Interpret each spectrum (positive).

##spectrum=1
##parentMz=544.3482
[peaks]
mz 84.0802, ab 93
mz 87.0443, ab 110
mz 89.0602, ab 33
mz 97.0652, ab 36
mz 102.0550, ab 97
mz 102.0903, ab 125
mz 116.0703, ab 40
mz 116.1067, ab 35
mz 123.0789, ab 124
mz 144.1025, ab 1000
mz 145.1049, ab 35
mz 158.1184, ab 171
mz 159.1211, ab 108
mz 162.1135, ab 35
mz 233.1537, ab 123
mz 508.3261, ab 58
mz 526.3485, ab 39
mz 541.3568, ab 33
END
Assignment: C28H50NO9+; most likely C28H49NO9 as [M+H]+. No structure assigned. This scan alone may not settle the call. Elutes at 201 s.
Candidates for C28H49NO9 [M+H]+, with the chance of each: 8% CCC(O)C(C)(O)C1OC(=O)C(C)C(O)C(C)C(OC2OC(C)CC(NC)C2O)C2(C)CC(C)=C(O2)C1C | 5% CCC1OC(=O)C(C)C(O)C(C)C(OC2OC(C)CC(NC)C2O)C2(C)CC(C)C3(O2)OC1(C)C(O)C3C (in silico) | 3% CCC1OC(=O)C(C)C(O)C(C)C(OC2OC(C)CC(NC)C2O)C2(C)CC(C)=C(O2)C(C)C(O)C1(C)O (in silico) | 84% not listed
Peaks: 508.3261 = C28H46NO7+ (2 H2O lost) | 233.1537 = C15H21O2+ | 158.1184 = C8H16NO2+ | 144.1025 = C7H14NO2+ | 116.0703 = C5H10NO2+ | 102.0550 = C4H8NO2+ | 87.0443 = C4H7O2+ | 84.0802 = C5H10N+

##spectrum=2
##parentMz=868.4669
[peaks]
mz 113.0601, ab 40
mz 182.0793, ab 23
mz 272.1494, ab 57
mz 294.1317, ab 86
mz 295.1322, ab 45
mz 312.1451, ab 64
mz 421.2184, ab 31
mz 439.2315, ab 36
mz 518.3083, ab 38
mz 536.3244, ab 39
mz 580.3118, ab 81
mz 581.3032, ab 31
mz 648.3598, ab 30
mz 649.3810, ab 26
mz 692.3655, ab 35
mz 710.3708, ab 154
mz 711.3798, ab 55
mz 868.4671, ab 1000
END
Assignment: By mass alone: 113.0601 C6H9O2+. No formula scored well. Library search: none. Elutes at 254 s.

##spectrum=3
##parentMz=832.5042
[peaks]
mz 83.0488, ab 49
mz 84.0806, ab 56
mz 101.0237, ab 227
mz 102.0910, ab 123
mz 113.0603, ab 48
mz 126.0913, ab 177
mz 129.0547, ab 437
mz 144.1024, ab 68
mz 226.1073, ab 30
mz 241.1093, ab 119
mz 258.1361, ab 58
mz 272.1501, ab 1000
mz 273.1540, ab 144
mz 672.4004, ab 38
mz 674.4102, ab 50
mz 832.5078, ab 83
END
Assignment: By mass alone: 144.1024 C7H14NO2+, 129.0547 C6H9O3+, 101.0237 C4H5O3+, 84.0806 C5H10N+. No formula scored well. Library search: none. Elutes at 232 s.

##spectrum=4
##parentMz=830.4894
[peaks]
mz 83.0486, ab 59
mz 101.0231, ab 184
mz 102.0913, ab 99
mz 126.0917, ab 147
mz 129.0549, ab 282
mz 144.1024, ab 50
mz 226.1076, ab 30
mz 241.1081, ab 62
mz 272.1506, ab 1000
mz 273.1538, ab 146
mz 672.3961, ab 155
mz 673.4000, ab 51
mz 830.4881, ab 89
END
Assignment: By mass alone: 129.0549 C6H9O3+, 126.0917 C7H12NO+, 102.0913 C5H12NO+, 101.0231 C4H5O3+. No formula scored well. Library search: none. Elutes at 224 s.

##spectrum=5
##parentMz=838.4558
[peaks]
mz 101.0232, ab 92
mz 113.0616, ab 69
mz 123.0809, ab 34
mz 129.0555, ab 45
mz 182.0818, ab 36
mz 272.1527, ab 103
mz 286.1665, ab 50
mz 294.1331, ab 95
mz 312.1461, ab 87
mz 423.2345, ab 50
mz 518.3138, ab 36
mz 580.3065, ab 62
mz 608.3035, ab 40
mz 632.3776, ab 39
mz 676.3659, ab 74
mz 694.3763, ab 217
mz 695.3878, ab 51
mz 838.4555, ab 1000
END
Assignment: By mass alone: 123.0809 C8H11O+, 101.0232 C4H5O3+. No formula scored well. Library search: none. Elutes at 265 s.

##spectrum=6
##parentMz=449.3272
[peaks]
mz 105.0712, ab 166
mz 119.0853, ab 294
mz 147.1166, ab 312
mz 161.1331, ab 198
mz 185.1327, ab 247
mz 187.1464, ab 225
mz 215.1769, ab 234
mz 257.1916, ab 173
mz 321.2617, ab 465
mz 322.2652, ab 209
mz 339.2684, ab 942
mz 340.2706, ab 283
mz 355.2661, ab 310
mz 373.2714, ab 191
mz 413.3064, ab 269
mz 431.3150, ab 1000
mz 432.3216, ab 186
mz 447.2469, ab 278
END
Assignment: The ion is C27H45O5+. Elutes at 255 s.

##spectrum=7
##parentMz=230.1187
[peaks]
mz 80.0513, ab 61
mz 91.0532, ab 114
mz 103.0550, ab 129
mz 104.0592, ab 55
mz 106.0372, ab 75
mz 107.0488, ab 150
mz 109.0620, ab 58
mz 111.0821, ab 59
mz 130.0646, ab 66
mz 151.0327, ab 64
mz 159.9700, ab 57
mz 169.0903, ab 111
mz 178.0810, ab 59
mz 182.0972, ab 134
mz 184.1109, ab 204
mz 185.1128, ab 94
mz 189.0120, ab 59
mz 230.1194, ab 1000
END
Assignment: By mass alone: 130.0646 C9H8N+, 103.0550 C8H7+. Often a marker: 130.0646 (indole methylene); isomers are possible. No formula scored well. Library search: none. Elutes at 239 s.

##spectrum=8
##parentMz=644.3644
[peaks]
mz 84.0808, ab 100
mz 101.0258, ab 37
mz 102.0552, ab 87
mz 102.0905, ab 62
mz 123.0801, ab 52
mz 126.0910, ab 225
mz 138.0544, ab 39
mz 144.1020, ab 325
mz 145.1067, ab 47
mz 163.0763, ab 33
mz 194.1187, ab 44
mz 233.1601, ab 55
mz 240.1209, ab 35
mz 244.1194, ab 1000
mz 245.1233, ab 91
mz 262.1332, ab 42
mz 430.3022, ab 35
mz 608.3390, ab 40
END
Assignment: By mass alone: 144.1020 C7H14NO2+, 102.0552 C4H8NO2+, 84.0808 C5H10N+. No formula scored well. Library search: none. Elutes at 207 s.

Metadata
Organism or sample type: Homo sapiens
MS platform: maXis
Clinical group: rotavirus vaccine non-responder
Recent antibiotic use: <1 week
Extract: ethanol extraction
Material: stool
Title: CMI - UVA Fecal Metabolomics 10.11.2018
Repository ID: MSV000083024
